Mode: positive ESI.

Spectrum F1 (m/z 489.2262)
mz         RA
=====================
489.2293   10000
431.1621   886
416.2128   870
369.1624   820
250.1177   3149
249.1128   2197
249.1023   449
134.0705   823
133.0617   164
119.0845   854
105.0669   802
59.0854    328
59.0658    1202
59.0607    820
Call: By mass alone: 59.0854 C4H11+, 59.0607 C2H7N2+. Elutes at 1.3 min.

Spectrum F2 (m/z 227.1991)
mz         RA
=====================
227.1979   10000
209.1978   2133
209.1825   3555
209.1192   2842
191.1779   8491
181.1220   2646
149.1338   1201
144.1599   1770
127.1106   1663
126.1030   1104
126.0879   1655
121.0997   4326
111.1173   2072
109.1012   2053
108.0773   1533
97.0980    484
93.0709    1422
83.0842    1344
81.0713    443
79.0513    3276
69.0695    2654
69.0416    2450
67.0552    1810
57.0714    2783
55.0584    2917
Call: Mass differences fit 2 H2O to 191.1779. By mass alone: 111.1173 C8H15+, 109.1012 C8H13+, 69.0695 C5H9+. Elutes at 1.4 min.

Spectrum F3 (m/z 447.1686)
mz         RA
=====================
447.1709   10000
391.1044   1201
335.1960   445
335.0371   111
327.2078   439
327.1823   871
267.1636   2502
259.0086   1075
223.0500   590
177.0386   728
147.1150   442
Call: Mass differences fit C4H8 to 391.1044. Formula candidates: C21H27N4O5S+, score 0.17. Elutes at 1.4 min.

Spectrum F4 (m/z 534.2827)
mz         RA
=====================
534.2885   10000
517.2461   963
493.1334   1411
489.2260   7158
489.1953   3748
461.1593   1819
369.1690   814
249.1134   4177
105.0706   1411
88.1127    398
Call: Mass differences fit C2H7N to 489.2260. By mass alone: 105.0706 C8H9+, 88.1127 C5H14N+. Elutes at 1.4 min.

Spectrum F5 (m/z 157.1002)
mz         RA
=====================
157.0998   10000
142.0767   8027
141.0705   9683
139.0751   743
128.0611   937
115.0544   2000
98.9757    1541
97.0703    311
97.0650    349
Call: Mass differences fit C3H6 to 115.0544. Formula candidates: C12H13+, score 0.90. Under C12H13+: peaks explained: 141.0705 C11H9+, 115.0544 C9H7+. Elutes at 1.5 min.

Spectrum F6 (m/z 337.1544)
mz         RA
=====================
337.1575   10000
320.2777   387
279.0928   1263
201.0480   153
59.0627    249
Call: Ion formula probably C23H22NaO+. Another ion of the same compound would help confirm this. Elutes at 1.5 min.

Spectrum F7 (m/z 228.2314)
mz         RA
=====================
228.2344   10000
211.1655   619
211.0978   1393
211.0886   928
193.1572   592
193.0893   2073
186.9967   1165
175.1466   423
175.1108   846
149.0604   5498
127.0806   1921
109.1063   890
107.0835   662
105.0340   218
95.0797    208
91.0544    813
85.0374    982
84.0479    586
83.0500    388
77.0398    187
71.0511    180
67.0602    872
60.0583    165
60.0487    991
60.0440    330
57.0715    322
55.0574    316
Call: Ion formula probably C14H30NO+. The call may need more than this one scan. Elutes at 1.5 min.

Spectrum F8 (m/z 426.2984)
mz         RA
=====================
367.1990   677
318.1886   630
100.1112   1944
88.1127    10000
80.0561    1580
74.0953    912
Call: By mass alone: 100.1112 C6H14N+, 88.1127 C5H14N+, 74.0953 C4H12N+. Elutes at 1.5 min.

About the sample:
Run details: method: positive ion mode; run type: pooled QC
Project: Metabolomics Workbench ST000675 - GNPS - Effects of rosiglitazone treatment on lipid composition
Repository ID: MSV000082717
